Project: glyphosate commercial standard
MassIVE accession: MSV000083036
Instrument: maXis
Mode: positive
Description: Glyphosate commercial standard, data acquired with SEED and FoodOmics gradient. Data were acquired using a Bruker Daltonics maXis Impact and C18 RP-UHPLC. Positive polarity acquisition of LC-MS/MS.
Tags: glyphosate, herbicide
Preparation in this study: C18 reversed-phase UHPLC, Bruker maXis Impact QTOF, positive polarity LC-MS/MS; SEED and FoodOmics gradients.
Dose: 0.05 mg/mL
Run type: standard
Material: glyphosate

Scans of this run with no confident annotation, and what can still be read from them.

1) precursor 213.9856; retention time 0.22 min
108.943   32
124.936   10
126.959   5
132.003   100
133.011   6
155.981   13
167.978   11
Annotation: Likely inorganic or metal-containing ion.

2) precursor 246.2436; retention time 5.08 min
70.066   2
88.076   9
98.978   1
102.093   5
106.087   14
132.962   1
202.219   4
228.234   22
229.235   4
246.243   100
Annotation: Mass differences fit H2O to 228.234.

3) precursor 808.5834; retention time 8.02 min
86.097   12 = C5H12N+
146.982   100 = C2H5NaO4P+
164.997   5
184.074   13
265.253   10 = C18H33O+
467.260   8
504.280   5
504.350   12
603.533   42
604.538   16
625.517   70
626.521   30
627.536   6 = C41H71O4+
749.508   57 = C41H75NaO8P+ loss of C3H9N
750.509   24
751.519   6
806.573   6
808.583   92 = C44H84NNaO8P+ (precursor)
Annotation: Composition C44H84NNaO8P+; not identified further. Class: Glycerophospholipids.

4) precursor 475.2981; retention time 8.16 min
147.118   3
175.014   2
251.047   100 = C12H12O4P+
252.049   10
269.059   2
307.111   92 = C16H20O4P+
308.113   15
309.118   4
363.172   74 = C20H28O4P+
364.177   22
365.177   3
419.237   4
Annotation: C28H44O4P+; most likely C28H43O4P as [M+H]+. No structure assigned. Class: Organic phosphoric acids and derivatives.
Possible structures for C28H43O4P [M+H]+ (probability): bis(2,4-ditert-butylphenyl) hydrogen phosphate, CC(C)(C)c1ccc(OP(=O)(O)Oc2ccc(C(C)(C)C)cc2C(C)(C)C)c(C(C)(C)C)c1 30% | bis(2,6-ditert-butylphenyl) hydrogen phosphate, CC(C)(C)c1cccc(C(C)(C)C)c1OP(=O)(O)Oc1c(C(C)(C)C)cccc1C(C)(C)C 7% | CC(C)(C)CC(C)(C)c1ccc(OP(=O)(O)Oc2ccc(C(C)(C)CC(C)(C)C)cc2)cc1 4% | bis(3,5-ditert-butylphenyl) hydrogen phosphate, CC(C)(C)c1cc(OP(=O)(O)Oc2cc(C(C)(C)C)cc(C(C)(C)C)c2)cc(C(C)(C)C)c1 3% | none of these 56%

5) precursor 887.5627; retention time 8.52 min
146.984   6 = C4H4O4P+
283.021   100
504.350   6
587.540   7
603.538   10
605.553   13 = C39H73O4+
808.590   9
809.605   6
885.526   10
885.580   10
887.560   28 = C45H85NaO13P+ (precursor)
Annotation: C45H85NaO13P+; most likely C45H85O13P as [M+Na]+. No structure assigned. Class: Glycerophospholipids.

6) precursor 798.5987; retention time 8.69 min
86.096   5 = C5H12N+
98.099   3
109.105   3
146.982   15
184.046   3
184.074   100 = C5H15NO4P+
185.079   5
196.074   47 = C6H15NO4P+
197.078   3
504.342   7
603.534   10 = C39H71O4+
625.516   5 = C34H74O7P+
738.579   3
749.513   8
750.501   4
783.576   4
786.600   8
798.594   4 = C45H85NO8P+ (precursor)
Annotation: C45H85NO8P+; most likely C45H84NO8P as [M+H]+. No structure assigned.

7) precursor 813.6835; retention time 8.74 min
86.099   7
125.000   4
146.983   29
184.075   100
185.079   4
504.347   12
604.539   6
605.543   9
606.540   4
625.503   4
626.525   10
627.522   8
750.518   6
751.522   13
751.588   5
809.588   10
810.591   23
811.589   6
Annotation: Best ion formula, uncertain: C47H94N2O6P+. This spectrum alone may not be enough to confirm it.

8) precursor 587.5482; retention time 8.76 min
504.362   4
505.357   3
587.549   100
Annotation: Composition C36H72N2NaO2+; not identified further. Another ion of the same compound would help confirm this.

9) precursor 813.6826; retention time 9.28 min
86.099   3
146.982   16
184.073   100 = C5H15NO4P+
185.077   4
504.343   6
505.351   4
603.536   3
604.538   5
626.518   5
627.521   7 = C36H72N2O4P+
627.586   5 = C39H80O3P+
750.518   4
751.523   10
751.599   3
809.586   6
810.584   18
811.594   4
813.679   3 = C47H94N2O6P+ (precursor)
Annotation: C47H94N2O6P+; most likely C47H93N2O6P as [M+H]+. No structure assigned. Class: Sphingolipids.

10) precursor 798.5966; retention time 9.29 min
86.100   4
146.983   12
184.073   100 = C5H15NO4P+
185.076   4
195.002   18
196.073   46 = C6H15NO4P+
197.076   6
504.344   3
577.518   3
603.534   11 = C39H71O4+
604.530   3
615.589   3
625.515   4
626.525   4
738.578   7 = C43H81NO6P+ loss of C2H4O2
749.512   6
750.515   5
786.607   6
Annotation: C45H85NO8P+; most likely C45H84NO8P as [M+H]+. No structure assigned.

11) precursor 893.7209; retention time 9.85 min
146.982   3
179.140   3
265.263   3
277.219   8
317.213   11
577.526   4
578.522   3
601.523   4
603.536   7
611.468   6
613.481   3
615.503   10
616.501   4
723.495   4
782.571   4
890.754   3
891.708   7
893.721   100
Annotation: Best ion formula, uncertain: C55H98NaO7+. This spectrum alone may not be enough to confirm it.

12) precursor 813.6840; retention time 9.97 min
86.097   4 = C5H12N+
135.117   3
146.982   33
184.074   100 = C5H15NO4P+
185.076   5
504.340   5
603.532   3
604.537   8
605.543   8
626.529   11 = C37H73NO4P+
627.528   13
750.514   4
751.512   15
752.517   5
809.588   8
810.588   23
811.592   6
813.685   4 = C47H94N2O6P+ (precursor)
Annotation: C47H94N2O6P+; most likely C47H93N2O6P as [M+H]+. No structure assigned. Class: Sphingolipids.

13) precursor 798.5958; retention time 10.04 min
98.095   4
146.982   24
184.074   100 = C5H15NO4P+
185.079   10
195.004   10
196.074   80 = C6H15NO4P+
265.253   4
504.351   5
603.537   6 = C39H71O4+
604.539   5
625.511   10
626.517   5
749.506   12
750.521   5
782.573   5 = C44H81NO8P+ loss of CH4
786.607   7
787.599   6
798.603   10 = C45H85NO8P+ (precursor)
Annotation: C45H85NO8P+; most likely C45H84NO8P as [M+H]+. No structure assigned.

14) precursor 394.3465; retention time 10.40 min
134.097   14 = C9H12N+
184.072   2
264.261   2
323.260   3 = C23H33N+•
394.347   100 = C28H44N+ (precursor)
Annotation: Tentatively DODPA, CC(C)(C)CC(C)(C)c1ccc(Nc2ccc(C(C)(C)CC(C)(C)C)cc2)cc1 (C28H43N, [M+H]+). Class: Benzene and substituted derivatives. This scan alone may not settle the call.
Possible structures for C28H43N [M+H]+ (probability): DODPA, CC(C)(C)CC(C)(C)c1ccc(Nc2ccc(C(C)(C)CC(C)(C)C)cc2)cc1 66% | CCCCCC(C)(C)c1ccc(Nc2ccc(C(C)(C)CCCCC)cc2)cc1 11% | CCC(C)(C)C(C)(C)c1ccc(Nc2ccc(C(C)(C)C(C)(C)CC)cc2)cc1 4% | none of these 19%

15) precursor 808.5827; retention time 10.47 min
86.097   10 = C5H12N+
95.084   2
135.117   2
146.982   100 = C2H5NaO4P+
164.993   5 = C2H7NaO5P+
184.074   9
265.251   8 = C16H34NaO+
467.258   6
603.534   27
604.539   14
605.552   3
625.517   60
626.522   30
627.528   5
749.510   58 = C41H75NaO8P+ loss of C3H9N
750.513   26
751.511   5
808.580   92 = C44H84NNaO8P+ (precursor)
Annotation: C44H84NNaO8P+; most likely C44H84NO8P as [M+Na]+. No structure assigned. Class: Glycerophospholipids.
